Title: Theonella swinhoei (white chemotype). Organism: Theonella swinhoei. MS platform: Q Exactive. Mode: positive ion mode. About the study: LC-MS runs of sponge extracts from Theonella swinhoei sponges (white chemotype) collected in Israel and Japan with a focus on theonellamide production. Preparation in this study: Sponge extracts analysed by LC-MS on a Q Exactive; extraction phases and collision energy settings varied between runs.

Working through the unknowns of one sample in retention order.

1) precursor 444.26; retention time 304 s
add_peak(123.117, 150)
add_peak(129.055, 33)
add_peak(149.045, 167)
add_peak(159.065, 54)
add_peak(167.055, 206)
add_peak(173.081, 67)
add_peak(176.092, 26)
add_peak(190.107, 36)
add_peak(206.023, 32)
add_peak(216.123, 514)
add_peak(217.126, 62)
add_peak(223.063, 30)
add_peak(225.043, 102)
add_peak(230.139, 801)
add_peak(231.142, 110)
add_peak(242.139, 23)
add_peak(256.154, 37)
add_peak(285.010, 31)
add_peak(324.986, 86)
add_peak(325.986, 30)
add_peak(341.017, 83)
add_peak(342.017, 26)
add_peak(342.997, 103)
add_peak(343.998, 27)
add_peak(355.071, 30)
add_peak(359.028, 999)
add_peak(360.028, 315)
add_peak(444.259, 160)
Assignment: Reads as siloxane background ion. Confidence 0.95.

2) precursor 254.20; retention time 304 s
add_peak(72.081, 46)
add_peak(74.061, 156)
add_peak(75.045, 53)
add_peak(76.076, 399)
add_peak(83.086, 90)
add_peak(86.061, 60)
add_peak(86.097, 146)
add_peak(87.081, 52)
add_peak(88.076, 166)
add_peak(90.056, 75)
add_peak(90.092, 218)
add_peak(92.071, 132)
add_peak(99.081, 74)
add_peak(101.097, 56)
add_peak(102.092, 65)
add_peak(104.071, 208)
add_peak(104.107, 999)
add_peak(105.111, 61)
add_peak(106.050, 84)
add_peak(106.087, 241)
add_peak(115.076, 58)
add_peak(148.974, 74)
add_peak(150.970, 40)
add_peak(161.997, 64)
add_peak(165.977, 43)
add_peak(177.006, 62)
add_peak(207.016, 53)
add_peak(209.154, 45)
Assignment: Fragments with one fitting formula: 104.107 C5H14NO+, 90.092 C4H12NO+, 76.076 C3H10NO+.

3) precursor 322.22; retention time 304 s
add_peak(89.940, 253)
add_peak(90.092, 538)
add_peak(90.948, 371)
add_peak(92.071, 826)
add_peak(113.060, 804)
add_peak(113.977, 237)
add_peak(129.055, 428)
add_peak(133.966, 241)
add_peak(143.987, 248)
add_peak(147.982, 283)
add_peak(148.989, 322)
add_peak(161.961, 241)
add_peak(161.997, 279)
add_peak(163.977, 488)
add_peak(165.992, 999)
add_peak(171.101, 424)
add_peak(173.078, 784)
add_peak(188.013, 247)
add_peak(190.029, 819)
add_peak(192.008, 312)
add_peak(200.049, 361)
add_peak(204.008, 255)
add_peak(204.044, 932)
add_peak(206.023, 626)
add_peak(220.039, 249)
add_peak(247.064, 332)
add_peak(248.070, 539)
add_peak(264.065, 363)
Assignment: Fragments with one fitting formula: 113.060 C6H9O2+, 92.071 C3H10NO2+, 90.092 C4H12NO+.

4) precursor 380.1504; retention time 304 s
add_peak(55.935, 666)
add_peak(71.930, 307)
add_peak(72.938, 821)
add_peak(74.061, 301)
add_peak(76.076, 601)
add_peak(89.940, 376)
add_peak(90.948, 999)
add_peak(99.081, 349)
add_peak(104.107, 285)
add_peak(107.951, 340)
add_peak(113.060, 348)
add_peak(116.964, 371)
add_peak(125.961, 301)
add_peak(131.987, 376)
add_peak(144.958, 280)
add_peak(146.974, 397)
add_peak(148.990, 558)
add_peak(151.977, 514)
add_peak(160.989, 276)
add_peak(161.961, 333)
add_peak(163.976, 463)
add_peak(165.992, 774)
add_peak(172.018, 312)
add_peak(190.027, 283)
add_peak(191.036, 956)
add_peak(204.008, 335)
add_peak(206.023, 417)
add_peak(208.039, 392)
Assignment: Fragments with one fitting formula: 113.060 C6H9O2+, 104.107 C5H14NO+, 99.081 C6H11O+, 76.076 C3H10NO+, 74.061 C3H8NO+.

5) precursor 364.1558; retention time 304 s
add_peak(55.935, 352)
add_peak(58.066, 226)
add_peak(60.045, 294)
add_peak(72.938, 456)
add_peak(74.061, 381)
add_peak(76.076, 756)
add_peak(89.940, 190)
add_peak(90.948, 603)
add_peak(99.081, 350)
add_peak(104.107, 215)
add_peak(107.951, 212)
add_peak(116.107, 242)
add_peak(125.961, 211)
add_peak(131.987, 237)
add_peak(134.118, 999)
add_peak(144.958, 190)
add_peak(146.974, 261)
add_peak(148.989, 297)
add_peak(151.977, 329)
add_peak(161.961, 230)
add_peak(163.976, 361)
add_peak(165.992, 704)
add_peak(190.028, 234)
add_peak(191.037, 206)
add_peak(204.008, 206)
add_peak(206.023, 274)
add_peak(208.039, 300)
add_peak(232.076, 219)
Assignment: Fragments with one fitting formula: 134.118 C6H16NO2+, 116.107 C6H14NO+, 104.107 C5H14NO+, 99.081 C6H11O+, 76.076 C3H10NO+, 74.061 C3H8NO+, 60.045 C2H6NO+, 58.066 C3H8N+.

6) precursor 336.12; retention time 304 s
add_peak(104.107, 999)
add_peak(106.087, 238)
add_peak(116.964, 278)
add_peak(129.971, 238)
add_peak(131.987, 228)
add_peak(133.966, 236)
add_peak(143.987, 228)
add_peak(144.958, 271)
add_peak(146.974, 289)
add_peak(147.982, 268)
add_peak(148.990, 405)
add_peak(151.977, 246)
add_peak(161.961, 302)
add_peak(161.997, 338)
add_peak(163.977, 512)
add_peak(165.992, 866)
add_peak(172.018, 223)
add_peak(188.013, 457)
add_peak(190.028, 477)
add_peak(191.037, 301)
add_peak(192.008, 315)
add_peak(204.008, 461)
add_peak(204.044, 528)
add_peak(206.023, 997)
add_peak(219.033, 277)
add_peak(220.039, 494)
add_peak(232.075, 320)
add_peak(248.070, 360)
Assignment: Fragments with one fitting formula: 106.087 C4H12NO2+, 104.107 C5H14NO+.

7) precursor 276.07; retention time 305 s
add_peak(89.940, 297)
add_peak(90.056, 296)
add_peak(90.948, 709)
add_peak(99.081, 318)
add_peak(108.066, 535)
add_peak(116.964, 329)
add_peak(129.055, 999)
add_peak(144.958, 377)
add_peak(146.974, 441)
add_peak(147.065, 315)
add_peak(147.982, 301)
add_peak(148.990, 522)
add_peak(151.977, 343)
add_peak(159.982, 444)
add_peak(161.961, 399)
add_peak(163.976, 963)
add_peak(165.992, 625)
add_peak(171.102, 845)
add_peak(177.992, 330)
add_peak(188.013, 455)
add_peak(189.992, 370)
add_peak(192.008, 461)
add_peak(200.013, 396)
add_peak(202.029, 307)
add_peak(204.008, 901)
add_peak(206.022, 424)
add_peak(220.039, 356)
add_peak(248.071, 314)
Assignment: Fragments with one fitting formula: 129.055 C6H9O3+, 108.066 C3H10NO3+, 90.056 C3H8NO2+.

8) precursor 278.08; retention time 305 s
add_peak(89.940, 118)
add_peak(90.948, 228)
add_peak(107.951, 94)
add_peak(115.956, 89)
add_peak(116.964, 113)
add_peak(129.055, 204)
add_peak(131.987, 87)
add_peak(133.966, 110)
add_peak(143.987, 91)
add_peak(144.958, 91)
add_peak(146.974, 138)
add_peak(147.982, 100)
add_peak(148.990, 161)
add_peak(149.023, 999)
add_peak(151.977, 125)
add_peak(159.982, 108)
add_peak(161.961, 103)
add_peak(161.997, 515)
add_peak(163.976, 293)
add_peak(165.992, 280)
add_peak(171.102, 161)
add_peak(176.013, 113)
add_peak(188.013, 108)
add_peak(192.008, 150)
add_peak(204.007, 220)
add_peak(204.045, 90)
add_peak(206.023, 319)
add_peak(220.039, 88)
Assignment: Reads as metal adduct ion. Confidence 0.60.

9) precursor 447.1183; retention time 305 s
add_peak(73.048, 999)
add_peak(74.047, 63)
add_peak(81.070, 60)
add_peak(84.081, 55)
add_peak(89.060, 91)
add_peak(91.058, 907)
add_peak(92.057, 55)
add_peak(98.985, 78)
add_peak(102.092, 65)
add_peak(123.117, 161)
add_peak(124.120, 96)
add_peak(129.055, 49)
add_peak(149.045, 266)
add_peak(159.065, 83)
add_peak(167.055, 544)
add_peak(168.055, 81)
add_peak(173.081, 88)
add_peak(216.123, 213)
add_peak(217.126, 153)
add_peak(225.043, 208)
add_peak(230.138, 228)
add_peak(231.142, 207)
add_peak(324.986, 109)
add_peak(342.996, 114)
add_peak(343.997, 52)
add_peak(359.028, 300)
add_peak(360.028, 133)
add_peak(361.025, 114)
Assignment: Fragments with one fitting formula: 123.117 C9H15+, 102.092 C5H12NO+, 89.060 C4H9O2+, 84.081 C5H10N+, 81.070 C6H9+.

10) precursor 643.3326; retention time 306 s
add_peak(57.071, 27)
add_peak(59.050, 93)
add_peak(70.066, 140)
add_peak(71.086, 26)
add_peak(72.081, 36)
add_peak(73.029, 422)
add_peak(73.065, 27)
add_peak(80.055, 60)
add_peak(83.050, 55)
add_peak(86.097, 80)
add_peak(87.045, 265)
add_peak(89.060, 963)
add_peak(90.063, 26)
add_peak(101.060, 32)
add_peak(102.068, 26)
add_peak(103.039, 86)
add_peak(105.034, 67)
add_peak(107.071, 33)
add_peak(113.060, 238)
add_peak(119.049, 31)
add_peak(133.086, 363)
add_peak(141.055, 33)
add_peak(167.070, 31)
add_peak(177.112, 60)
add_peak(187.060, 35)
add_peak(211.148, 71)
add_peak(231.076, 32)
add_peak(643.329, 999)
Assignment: Fragments with one fitting formula: 133.086 C6H13O3+, 113.060 C6H9O2+, 103.039 C4H7O3+, 89.060 C4H9O2+, 87.045 C4H7O2+, 86.097 C5H12N+, 83.050 C5H7O+, 73.029 C3H5O2+, 70.066 C4H8N+, 59.050 C3H7O+.

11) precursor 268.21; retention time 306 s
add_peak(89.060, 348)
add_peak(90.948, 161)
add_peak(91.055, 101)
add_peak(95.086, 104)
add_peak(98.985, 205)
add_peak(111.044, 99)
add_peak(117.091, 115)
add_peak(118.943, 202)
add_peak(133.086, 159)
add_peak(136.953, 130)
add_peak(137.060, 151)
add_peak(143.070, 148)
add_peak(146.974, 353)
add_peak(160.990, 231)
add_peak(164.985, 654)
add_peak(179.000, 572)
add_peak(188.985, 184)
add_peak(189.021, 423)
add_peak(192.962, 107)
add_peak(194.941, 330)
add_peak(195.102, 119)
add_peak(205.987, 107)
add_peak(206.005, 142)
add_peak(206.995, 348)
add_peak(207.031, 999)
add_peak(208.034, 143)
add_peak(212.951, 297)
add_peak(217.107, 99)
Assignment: Fragments with one fitting formula: 95.086 C7H11+.

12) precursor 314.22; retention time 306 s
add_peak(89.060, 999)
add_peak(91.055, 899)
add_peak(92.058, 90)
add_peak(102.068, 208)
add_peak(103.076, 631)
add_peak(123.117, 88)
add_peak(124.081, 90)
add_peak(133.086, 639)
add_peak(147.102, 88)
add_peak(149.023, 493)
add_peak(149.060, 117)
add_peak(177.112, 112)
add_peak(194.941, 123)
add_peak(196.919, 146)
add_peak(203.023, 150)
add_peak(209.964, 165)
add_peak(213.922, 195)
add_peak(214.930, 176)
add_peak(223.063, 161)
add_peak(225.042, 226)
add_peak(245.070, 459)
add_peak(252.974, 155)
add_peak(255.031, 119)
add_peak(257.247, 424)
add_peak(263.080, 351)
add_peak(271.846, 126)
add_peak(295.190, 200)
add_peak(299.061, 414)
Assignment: Fragments with one fitting formula: 123.117 C9H15+, 103.076 C5H11O2+, 91.055 C7H7+, 89.060 C4H9O2+.

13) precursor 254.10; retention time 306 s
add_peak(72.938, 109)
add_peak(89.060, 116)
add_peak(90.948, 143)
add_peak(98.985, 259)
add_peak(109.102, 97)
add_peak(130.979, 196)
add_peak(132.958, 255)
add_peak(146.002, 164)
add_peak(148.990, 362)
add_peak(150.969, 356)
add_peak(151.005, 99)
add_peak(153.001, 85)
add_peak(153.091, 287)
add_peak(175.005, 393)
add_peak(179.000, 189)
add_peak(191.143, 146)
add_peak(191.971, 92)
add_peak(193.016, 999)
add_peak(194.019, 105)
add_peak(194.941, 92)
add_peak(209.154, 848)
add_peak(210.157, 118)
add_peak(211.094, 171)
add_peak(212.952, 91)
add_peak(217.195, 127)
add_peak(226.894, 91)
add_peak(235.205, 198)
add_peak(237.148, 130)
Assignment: Fragments with one fitting formula: 89.060 C4H9O2+.

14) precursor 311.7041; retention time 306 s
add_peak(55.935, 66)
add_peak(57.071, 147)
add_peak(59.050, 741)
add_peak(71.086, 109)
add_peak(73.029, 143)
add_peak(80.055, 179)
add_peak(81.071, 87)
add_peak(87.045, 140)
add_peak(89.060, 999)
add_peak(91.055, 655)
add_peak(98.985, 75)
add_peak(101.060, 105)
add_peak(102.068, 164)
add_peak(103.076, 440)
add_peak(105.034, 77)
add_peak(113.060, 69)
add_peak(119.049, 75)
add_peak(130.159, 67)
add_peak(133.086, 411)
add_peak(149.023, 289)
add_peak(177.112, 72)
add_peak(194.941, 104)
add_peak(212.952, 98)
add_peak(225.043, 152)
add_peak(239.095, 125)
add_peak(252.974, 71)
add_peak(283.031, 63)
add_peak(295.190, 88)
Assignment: Fragments with one fitting formula: 103.076 C5H11O2+, 101.060 C5H9O2+, 91.055 C7H7+, 89.060 C4H9O2+, 87.045 C4H7O2+, 81.071 C6H9+, 73.029 C3H5O2+, 71.086 C5H11+, 59.050 C3H7O+.

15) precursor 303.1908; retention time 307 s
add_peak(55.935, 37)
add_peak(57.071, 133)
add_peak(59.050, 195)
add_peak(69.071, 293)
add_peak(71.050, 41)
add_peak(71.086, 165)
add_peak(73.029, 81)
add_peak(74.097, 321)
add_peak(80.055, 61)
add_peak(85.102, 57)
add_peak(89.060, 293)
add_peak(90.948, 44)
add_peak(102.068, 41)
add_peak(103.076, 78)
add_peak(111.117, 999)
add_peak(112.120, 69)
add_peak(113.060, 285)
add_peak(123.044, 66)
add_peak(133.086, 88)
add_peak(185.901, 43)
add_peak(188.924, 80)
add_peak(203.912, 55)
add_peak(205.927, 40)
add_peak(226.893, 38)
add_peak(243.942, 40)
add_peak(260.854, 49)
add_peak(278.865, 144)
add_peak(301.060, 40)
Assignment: Fragments with one fitting formula: 113.060 C6H9O2+, 111.117 C8H15+, 103.076 C5H11O2+, 89.060 C4H9O2+, 85.102 C6H13+, 74.097 C4H12N+, 73.029 C3H5O2+, 71.086 C5H11+, 69.071 C5H9+, 59.050 C3H7O+, 57.071 C4H9+.

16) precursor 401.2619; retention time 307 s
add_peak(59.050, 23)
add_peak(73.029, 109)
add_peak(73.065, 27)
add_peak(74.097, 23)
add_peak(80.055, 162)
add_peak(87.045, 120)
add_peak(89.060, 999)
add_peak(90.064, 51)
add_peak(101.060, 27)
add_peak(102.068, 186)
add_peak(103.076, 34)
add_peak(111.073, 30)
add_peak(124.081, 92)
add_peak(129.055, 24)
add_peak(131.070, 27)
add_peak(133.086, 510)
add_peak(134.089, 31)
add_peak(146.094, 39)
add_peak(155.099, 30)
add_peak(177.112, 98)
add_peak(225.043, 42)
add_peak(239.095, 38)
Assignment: Fragments with one fitting formula: 89.060 C4H9O2+, 87.045 C4H7O2+, 73.029 C3H5O2+.

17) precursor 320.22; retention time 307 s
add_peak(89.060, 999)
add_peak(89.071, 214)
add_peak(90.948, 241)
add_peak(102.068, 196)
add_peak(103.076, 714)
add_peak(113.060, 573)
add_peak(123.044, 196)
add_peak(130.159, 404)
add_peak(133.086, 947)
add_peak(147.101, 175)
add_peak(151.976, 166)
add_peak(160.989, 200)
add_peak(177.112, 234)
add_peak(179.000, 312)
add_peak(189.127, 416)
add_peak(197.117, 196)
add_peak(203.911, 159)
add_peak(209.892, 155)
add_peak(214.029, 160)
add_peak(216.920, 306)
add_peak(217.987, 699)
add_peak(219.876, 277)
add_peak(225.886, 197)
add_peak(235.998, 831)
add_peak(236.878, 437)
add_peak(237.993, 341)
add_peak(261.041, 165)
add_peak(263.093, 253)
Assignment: Fragments with one fitting formula: 130.159 C8H20N+, 113.060 C6H9O2+, 103.076 C5H11O2+, 89.071 C3H9N2O+, 89.060 C4H9O2+.

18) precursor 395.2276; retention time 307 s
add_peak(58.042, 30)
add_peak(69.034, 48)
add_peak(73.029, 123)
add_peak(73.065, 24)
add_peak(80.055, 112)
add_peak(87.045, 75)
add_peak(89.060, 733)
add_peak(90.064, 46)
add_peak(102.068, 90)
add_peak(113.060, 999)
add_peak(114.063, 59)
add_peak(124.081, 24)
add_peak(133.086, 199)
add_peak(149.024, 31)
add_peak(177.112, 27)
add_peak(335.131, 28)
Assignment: Fragments with one fitting formula: 113.060 C6H9O2+, 89.060 C4H9O2+, 87.045 C4H7O2+, 73.029 C3H5O2+.

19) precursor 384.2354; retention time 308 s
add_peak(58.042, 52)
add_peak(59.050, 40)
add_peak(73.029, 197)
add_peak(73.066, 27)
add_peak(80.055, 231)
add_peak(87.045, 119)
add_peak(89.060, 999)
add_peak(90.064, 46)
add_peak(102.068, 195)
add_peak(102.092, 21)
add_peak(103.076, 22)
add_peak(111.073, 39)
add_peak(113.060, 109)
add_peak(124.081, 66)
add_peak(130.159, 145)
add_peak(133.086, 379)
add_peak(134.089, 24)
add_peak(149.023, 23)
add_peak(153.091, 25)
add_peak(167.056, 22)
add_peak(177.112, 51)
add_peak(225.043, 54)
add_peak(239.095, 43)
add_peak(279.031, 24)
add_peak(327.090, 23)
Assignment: Fragments with one fitting formula: 130.159 C8H20N+, 113.060 C6H9O2+, 89.060 C4H9O2+, 87.045 C4H7O2+, 73.029 C3H5O2+.
